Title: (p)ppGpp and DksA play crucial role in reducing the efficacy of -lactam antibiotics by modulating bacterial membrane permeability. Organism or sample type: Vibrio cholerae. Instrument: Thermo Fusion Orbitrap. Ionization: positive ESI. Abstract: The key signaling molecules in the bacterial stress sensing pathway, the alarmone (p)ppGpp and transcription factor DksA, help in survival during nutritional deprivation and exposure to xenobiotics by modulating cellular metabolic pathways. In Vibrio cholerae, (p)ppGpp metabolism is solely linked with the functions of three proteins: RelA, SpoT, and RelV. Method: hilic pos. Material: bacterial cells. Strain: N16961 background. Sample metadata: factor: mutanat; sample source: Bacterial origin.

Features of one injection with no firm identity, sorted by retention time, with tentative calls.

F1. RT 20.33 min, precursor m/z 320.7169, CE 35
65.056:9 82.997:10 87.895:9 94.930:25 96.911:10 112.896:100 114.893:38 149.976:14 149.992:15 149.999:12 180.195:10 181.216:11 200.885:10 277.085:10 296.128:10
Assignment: Likely inorganic or metal-containing ion.

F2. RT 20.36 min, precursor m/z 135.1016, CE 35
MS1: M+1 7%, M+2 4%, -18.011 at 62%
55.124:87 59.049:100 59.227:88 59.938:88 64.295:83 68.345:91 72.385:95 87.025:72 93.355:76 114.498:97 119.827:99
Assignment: C6H15O3+; most likely C6H14O3 as [M+H]+. No structure assigned. Some main peaks are unassigned, so the spectrum may be mixed.

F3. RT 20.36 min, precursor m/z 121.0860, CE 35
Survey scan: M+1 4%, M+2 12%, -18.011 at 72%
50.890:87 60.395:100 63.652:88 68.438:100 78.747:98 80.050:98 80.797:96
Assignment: Ion formula probably C5H13O3+. A better scan would help confirm this. Some main peaks are unassigned, so the spectrum may be mixed.

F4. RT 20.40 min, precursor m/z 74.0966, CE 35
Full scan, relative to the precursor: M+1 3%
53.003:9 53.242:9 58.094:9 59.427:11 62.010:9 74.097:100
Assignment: Ion formula probably C4H12N+. A better scan would help confirm this.

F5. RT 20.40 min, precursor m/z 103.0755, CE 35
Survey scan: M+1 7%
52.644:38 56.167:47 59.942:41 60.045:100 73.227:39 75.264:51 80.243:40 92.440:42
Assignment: The ion is C5H11O2+. A better scan would help confirm this. Some main peaks are unassigned, so the spectrum may be mixed.

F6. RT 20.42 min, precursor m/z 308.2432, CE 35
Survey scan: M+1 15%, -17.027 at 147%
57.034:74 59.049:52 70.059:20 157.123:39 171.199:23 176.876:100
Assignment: Ion formula probably C15H34NO5+.
Assigned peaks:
  57.034 C3H5O+
  59.049 C3H7O+
  157.123 C9H17O2+

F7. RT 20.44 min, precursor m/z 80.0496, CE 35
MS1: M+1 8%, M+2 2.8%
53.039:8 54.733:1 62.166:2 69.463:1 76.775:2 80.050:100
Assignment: The ion is C5H6N+. A better scan would help confirm this.
Assigned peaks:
  53.039 C4H5+ (HCN lost)
  80.050 C5H6N+ precursor

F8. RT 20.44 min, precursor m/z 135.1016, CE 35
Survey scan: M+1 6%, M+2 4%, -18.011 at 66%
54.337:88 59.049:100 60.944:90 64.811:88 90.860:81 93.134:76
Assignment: C6H15O3+; most likely C6H14O3 as [M+H]+. No structure assigned. Some main peaks are unassigned, so the spectrum may be mixed.

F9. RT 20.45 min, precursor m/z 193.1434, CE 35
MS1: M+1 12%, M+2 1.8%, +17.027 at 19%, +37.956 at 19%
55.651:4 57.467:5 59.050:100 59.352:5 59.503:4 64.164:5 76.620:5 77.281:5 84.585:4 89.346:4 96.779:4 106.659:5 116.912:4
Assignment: C9H21O4+; most likely C9H20O4 as [M+H]+. No structure assigned. Likely class: Organooxygen compounds. A better scan would help confirm this.
Candidates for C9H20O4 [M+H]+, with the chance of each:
  2-[2-(2-hydroxypropoxy)propoxy]propan-1-ol, CC(O)COC(C)COC(C)CO 17%
  1-[2-(2-hydroxypropoxy)propoxy]propan-2-ol, CC(O)COCC(C)OCC(C)O 9%
  3-[3-(3-hydroxypropoxy)propoxy]propan-1-ol, OCCCOCCCOCCCO 6%
  something else 68%
Assigned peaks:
  59.050 C3H7O+

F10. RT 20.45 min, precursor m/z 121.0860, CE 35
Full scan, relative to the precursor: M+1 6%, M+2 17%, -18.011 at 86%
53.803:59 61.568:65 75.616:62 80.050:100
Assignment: Ion formula probably C5H13O3+. A better scan would help confirm this. Some main peaks are unassigned, so the spectrum may be mixed.

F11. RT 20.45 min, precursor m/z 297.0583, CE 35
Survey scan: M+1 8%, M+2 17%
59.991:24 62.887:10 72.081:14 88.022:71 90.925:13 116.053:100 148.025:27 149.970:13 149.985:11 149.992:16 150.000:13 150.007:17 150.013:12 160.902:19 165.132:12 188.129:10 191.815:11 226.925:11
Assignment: Ion formula probably C9H17N2O5S2+.
Assigned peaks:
  59.991 CH2NS+
  72.081 C4H10N+
  88.022 C3H6NS+
  116.053 C5H10NS+
  150.013 C8H6OS+•

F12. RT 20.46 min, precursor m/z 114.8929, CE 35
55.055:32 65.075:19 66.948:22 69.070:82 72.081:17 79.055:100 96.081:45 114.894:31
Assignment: Unassigned.

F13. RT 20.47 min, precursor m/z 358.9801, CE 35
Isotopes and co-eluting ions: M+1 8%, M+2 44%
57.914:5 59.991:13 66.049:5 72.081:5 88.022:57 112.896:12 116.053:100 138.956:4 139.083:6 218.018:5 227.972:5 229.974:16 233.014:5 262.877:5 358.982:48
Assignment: Probably not a sample metabolite as such: aluminium adduct ion, AlC15H8O7S+.

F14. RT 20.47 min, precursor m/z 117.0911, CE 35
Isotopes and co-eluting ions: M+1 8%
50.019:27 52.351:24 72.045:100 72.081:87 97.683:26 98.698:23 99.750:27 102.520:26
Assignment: C6H13O2+; most likely C6H12O2 as [M+H]+. No structure assigned. Some main peaks are unassigned, so the spectrum may be mixed.

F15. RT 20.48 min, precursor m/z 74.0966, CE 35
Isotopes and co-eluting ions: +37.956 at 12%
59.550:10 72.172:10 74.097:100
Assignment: Ion formula probably C4H12N+. A better scan would help confirm this.

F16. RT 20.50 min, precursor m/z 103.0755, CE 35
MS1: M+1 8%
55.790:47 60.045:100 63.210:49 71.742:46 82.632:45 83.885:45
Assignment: Ion formula probably C5H11O2+. Some main peaks are unassigned, so the spectrum may be mixed.

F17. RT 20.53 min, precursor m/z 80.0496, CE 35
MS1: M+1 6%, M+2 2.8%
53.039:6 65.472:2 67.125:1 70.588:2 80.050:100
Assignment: The ion is C5H6N+. A better scan would help confirm this.
Assigned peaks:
  53.039 C4H5+ (HCN lost)
  80.050 C5H6N+ precursor

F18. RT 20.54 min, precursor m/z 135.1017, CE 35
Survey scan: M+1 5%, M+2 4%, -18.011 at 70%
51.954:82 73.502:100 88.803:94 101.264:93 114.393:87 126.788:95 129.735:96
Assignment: The ion is C6H15O3+. A better scan would help confirm this. Some main peaks are unassigned, so the spectrum may be mixed.

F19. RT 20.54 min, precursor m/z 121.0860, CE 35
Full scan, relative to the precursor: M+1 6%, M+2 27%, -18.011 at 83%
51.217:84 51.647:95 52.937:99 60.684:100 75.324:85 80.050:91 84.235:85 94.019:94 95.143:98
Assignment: C5H13O3+; most likely C5H12O3 as [M+H]+. No structure assigned. Some main peaks are unassigned, so the spectrum may be mixed.
